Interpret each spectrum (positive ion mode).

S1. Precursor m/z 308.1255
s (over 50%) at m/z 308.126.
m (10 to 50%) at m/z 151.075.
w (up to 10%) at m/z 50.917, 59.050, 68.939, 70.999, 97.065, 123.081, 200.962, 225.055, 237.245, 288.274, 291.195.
Tentative composition C17H19NNaO3+. (p = 0.69). RT = 4.6 min.
Chance of each structure for C17H19NO3 [M+Na]+: 2-(4-methoxyphenoxy)-N-(2-phenylethyl)acetamide, COc1ccc(OCC(=O)NCCc2ccccc2)cc1: 34%; N-[(3,4-dimethoxyphenyl)methyl]-2-methylbenzamide, COc1ccc(CNC(=O)c2ccccc2C)cc1OC: 13%; N-[(3,4-dimethoxyphenyl)methyl]-4-methylbenzamide, COc1ccc(CNC(=O)c2ccc(C)cc2)cc1OC: 9%; 2-(3,4-dimethoxyphenyl)-N-(4-methylphenyl)acetamide, COc1ccc(CC(=O)Nc2ccc(C)cc2)cc1OC: 4%; not listed: 40%
Assigned peaks: m/z 308.126 precursor; m/z 225.055 C14H9O3+ loss of C3H10NNa; m/z 151.075 C9H11O2+; m/z 123.081 C8H11O+; m/z 97.065 C6H9O+; m/z 59.050 C3H7O+

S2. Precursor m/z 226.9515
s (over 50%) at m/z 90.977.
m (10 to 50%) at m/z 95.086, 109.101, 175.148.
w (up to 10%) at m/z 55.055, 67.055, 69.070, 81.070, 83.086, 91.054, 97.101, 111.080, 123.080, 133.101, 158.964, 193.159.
Probably not a sample metabolite as such: salt cluster ion, C3HO4F3Na3+. (p = 0.95). RT = 4.5 min

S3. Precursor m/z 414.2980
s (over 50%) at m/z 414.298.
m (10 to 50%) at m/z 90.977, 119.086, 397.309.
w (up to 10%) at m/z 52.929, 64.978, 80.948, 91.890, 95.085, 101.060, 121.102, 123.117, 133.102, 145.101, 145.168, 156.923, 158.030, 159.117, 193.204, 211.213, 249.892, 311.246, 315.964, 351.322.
Fragments with one fitting formula: 159.117 C12H15+, 145.101 C11H13+, 123.117 C9H15+, 121.102 C9H13+, 119.086 C9H11+, 101.060 C5H9O2+, 95.085 C7H11+. RT = 4.5 min

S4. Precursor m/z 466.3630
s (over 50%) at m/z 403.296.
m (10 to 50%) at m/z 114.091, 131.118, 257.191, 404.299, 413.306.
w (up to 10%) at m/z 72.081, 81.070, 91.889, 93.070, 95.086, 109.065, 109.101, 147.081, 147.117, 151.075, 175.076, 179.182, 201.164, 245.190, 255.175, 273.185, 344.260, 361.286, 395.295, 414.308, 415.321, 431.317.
Fragments with one fitting formula: 131.118 C6H15N2O+, 114.091 C6H12NO+, 81.070 C6H9+, 72.081 C4H10N+. RT = 4.6 min

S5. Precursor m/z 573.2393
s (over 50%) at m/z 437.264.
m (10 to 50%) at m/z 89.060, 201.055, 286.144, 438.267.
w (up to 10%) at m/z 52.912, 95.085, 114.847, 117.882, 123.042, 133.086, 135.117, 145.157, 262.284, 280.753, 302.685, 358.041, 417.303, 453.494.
C33H34FN2O6+; most likely C33H33FN2O6 as [M+H]+. No structure assigned. This scan alone may not settle the call. (p = 0.92). RT = 4.6 min.
Assigned peaks: m/z 437.264 C32H34F+; m/z 286.144 C17H20NO3+; m/z 135.117 C10H15+; m/z 95.085 C7H11+

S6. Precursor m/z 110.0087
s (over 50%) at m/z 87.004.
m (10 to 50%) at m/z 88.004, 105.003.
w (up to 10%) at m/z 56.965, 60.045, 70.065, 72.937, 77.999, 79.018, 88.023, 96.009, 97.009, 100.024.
Probably not a sample metabolite as such: magnesium adduct ion, MgC3H4NO2+. (p = 0.94). RT = 4.6 min

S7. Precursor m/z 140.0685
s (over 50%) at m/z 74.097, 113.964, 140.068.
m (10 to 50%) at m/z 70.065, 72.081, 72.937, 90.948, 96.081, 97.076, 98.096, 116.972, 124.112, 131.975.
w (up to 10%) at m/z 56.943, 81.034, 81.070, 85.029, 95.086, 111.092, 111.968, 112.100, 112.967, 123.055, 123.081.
Fragments with one fitting formula: 72.081 C4H10N+, 70.065 C4H8N+. Often a marker: 70.065 (proline immonium); isomers are possible. RT = 4.4 min

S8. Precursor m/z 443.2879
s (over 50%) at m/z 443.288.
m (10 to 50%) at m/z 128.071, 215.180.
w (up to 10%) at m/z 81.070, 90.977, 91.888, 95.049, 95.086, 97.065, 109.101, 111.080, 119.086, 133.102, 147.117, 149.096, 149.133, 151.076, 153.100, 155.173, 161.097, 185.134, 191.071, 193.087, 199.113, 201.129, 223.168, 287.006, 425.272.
Tentative composition C24H40N2NaO4+. Another ion of the same compound would help confirm this. (p = 0.83). RT = 4.5 min.
Assigned peaks: m/z 443.288 precursor; m/z 215.180 C16H23+; m/z 201.129 C14H17O+; m/z 199.113 C14H15O+; m/z 193.087 C11H13O3+; m/z 191.071 C11H11O3+; m/z 161.097 C11H13O+; m/z 153.100 C6H14N2NaO+; m/z 151.076 C9H11O2+; m/z 149.133 C11H17+; m/z 149.096 C10H13O+; m/z 147.117 C11H15+; m/z 133.102 C10H13+; m/z 128.071 C6H10NO2+; m/z 119.086 C9H11+; m/z 111.080 C7H11O+; m/z 109.101 C8H13+; m/z 97.065 C6H9O+; m/z 95.086 C7H11+; m/z 95.049 C6H7O+; m/z 81.070 C6H9+

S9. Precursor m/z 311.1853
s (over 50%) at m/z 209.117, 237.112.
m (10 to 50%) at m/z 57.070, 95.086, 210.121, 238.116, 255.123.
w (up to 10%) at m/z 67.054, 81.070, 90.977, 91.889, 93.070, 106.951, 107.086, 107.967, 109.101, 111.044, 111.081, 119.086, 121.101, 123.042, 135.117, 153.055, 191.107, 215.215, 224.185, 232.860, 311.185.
C17H27O5+; most likely C17H26O5 as [M+H]+. No structure assigned. (p = 0.77). RT = 4.5 min.
Assigned peaks: m/z 311.185 precursor; m/z 255.123 C13H19O5+ loss of C4H8; m/z 237.112 C13H17O4+ loss of C4H10O; m/z 209.117 C12H17O3+; m/z 191.107 C12H15O2+; m/z 153.055 C8H9O3+; m/z 135.117 C10H15+; m/z 121.101 C9H13+; m/z 119.086 C9H11+; m/z 111.081 C7H11O+; m/z 111.044 C6H7O2+; m/z 109.101 C8H13+; m/z 95.086 C7H11+; m/z 93.070 C7H9+; m/z 81.070 C6H9+; m/z 67.054 C5H7+; m/z 57.070 C4H9+

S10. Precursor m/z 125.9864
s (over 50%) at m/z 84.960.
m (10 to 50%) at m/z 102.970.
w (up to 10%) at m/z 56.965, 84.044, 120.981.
Probably not a sample metabolite as such: calcium adduct ion, CaC3H4NO2+. (p = 0.65). RT = 4.5 min

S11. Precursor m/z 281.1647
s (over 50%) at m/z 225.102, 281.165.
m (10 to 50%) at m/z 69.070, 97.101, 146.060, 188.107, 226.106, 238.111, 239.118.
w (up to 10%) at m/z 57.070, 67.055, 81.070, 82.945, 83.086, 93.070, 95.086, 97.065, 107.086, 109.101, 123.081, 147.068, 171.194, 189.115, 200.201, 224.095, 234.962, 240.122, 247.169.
Tentative composition C18H21N2O+. (p = 0.73). RT = 4.4 min.
Assigned peaks: m/z 281.165 precursor; m/z 239.118 C15H15N2O+ loss of C3H6; m/z 238.111 C15H14N2O+•; m/z 225.102 C14H13N2O+ loss of C4H8; m/z 224.095 C14H12N2O+•; m/z 189.115 C12H15NO+•; m/z 188.107 C12H14NO+ loss of C6H7N; m/z 147.068 C9H9NO+•; m/z 146.060 C9H8NO+; m/z 123.081 C8H11O+; m/z 109.101 C8H13+; m/z 107.086 C8H11+; m/z 97.101 C7H13+; m/z 97.065 C6H9O+; m/z 95.086 C7H11+; m/z 93.070 C7H9+; m/z 83.086 C6H11+; m/z 81.070 C6H9+; m/z 69.070 C5H9+; m/z 67.055 C5H7+; m/z 57.070 C4H9+

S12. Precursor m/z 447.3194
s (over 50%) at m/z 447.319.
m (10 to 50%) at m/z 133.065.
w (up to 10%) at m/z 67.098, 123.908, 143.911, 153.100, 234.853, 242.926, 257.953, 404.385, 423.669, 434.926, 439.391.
Tentative composition C24H44N2NaO4+. Another ion of the same compound would help confirm this. RT = 4.5 min

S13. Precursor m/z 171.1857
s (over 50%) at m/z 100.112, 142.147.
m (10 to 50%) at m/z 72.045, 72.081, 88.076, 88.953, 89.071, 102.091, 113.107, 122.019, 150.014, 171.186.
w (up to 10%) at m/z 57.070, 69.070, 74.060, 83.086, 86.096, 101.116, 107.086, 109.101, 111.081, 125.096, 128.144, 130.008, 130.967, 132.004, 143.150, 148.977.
C10H23N2+; most likely C10H22N2 as [M+H]+. No structure assigned. (p = 0.85). RT = 4.4 min.
Chance of each structure for C10H22N2 [M+H]+: N,N,N',N'-tetraethylethene-1,2-diamine, CCN(C=CN(CC)CC)CC: 14%; not listed: 86%
Assigned peaks: m/z 171.186 precursor; m/z 128.144 C8H18N+ loss of C2H5N; m/z 113.107 C6H13N2+ loss of C4H10; m/z 100.112 C6H14N+ loss of C4H9N; m/z 86.096 C5H12N+ loss of C5H11N; m/z 83.086 C6H11+ loss of C4H12N2; m/z 72.081 C4H10N+ loss of C6H13N; m/z 69.070 C5H9+; m/z 57.070 C4H9+

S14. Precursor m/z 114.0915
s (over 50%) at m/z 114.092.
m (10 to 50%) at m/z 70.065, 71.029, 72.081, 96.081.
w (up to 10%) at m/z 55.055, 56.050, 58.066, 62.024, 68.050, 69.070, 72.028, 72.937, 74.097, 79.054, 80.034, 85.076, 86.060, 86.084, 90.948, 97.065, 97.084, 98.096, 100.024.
C6H12NO+; most likely C6H11NO as [M+H]+. No structure assigned. (p = 0.86). RT = 4.5 min.
Chance of each structure for C6H11NO [M+H]+: 3-iminohexan-2-one, CCCC(=N)C(C)=O: 8%; 2-Acetylpyrrolidine, CC(=O)C1CCCN1: 5%; 5-iminohexan-2-one, CC(=N)CCC(C)=O: 3%; not listed: 84%
Assigned peaks: m/z 114.092 precursor; m/z 97.065 C6H9O+ loss of NH3; m/z 96.081 C6H10N+ loss of H2O; m/z 86.060 C4H8NO+ loss of C2H4; m/z 79.054 C6H7+ loss of H2O + NH3; m/z 72.081 C4H10N+ loss of C2H2O; m/z 70.065 C4H8N+ loss of C2H4O; m/z 69.070 C5H9+ loss of CH3NO; m/z 68.050 C4H6N+ loss of C2H6O; m/z 58.066 C3H8N+ loss of C3H4O; m/z 55.055 C4H7+ loss of C2H5NO

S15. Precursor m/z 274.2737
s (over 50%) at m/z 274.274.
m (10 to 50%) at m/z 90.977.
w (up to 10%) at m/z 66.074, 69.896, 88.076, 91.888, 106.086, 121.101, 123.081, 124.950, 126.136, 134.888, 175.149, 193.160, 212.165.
Composition C16H36NO2+; not identified further. This scan alone may not settle the call. RT = 4.4 min

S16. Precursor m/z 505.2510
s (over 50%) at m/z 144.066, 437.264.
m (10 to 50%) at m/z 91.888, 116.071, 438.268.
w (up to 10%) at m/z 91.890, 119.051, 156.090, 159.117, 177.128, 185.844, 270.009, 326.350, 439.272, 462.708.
Fragments with one fitting formula: 159.117 C12H15+, 144.066 C6H10NO3+, 116.071 C5H10NO2+. RT = 4.6 min

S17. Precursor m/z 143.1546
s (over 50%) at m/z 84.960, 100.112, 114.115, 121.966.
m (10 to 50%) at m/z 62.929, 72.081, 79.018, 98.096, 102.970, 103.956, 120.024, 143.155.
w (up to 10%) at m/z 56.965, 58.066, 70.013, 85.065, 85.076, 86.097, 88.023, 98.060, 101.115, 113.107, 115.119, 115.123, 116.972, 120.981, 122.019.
C8H19N2+; most likely C8H18N2 as [M+H]+. No structure assigned. RT = 4.6 min

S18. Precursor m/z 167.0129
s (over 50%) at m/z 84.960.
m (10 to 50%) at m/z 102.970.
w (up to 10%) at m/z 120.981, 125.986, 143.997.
Reads as inorganic or metal-containing ion. (p = 0.80). RT = 4.4 min

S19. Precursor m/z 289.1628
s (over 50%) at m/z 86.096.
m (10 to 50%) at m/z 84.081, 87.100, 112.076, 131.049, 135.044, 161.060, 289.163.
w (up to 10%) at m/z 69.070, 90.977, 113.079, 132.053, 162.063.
Tentatively Piperanine, O=C(C=CCCc1ccc2c(c1)OCO2)N1CCCCC1 or a related isomer (C17H21NO3, [M+H]+). Likely class: Benzodioxoles. The selected precursor is its M+1 isotope peak. (p = 0.56). RT = 4.6 min

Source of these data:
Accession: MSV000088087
